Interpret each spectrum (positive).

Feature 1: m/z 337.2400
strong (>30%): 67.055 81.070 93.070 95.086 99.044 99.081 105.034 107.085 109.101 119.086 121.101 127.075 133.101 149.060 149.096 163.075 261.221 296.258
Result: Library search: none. Candidate ion formulas, none certain: C17H37O4S+ (90% of fragment height). Top candidate: [M+H]+ of C17H36O4S. Assuming C17H37O4S+: peaks explained: 149.096 C10H13O+, 133.101 C10H13+, 127.075 C7H11O2+, 121.101 C9H13+, 119.086 C9H11+, 109.101 C8H13+, 107.085 C8H11+, 99.081 C6H11O+, 99.044 C5H7O2+, 95.086 C7H11+, 93.070 C7H9+, 81.070 C6H9+, 67.055 C5H7+. tR 3.4 min.

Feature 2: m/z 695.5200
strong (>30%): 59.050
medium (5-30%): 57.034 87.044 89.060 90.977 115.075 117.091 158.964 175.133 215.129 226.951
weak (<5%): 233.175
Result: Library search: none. Candidate ion formulas, none certain: C39H71N2O8+ (75% of fragment height). Small ions: 89.060 C4H9O2+, 87.044 C4H7O2+, 59.050 C3H7O+, 57.034 C3H5O+. tR 5.1 min.

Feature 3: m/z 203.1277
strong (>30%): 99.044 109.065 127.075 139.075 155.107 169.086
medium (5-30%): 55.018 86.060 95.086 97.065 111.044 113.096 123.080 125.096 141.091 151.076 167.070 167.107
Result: Likely formula C10H18O4 ([M+H]+, ion C10H19O4+). Estimated probability 0.83. tR 0.7 min.
Assigned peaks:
- 169.086 C9H13O3+ (loss of CH6O)
- 167.107 C10H15O2+ (loss of 2 H2O)
- 155.107 C9H15O2+ (loss of CH4O2)
- 151.076 C9H11O2+ (loss of CH8O2)
- 141.091 C8H13O2+ (loss of C2H6O2)
- 139.075 C8H11O2+ (loss of C2H8O2)
- 127.075 C7H11O2+ (loss of C3H8O2)
- 113.096 C7H13O+ (loss of C3H6O3)
- 111.044 C6H7O2+ (loss of C4H12O2)
- 109.065 C7H9O+ (loss of C3H10O3)
- 99.044 C5H7O2+
- 97.065 C6H9O+
- 95.086 C7H11+
- 55.018 C3H3O+

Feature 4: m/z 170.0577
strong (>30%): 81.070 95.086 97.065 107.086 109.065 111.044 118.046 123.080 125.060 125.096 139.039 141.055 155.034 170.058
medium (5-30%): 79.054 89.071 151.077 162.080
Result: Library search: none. No formula scored well. Small ions: 89.071 C3H9N2O+, 79.054 C6H7+. tR 0.9 min.

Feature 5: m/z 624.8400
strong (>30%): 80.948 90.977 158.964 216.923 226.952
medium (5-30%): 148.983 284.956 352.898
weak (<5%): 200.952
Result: Reads as inorganic or metal-containing ion. Estimated probability 0.80. tR 7.7 min.

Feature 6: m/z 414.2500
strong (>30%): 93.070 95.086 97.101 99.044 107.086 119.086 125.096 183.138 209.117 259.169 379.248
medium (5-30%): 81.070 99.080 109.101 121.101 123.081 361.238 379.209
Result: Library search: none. No formula scored well. Small ions: 121.101 C9H13+, 119.086 C9H11+, 109.101 C8H13+, 107.086 C8H11+, 97.101 C7H13+, 95.086 C7H11+, 93.070 C7H9+, 81.070 C6H9+. tR 3.5 min.

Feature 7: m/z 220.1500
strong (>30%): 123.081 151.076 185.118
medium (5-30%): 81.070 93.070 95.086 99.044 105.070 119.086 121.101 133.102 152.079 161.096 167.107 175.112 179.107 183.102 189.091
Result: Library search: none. No formula scored well. tR 1.9 min.

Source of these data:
Species: Homo sapiens
Instrument: Q Exactive
Sample: method: C18 reverse phase, positive ESI, Q Exactive; material: oral cavity swab; time: day 7; extract: ethanol-water (9:1)
Keywords: SEED, untargeted metabolomics, fecal
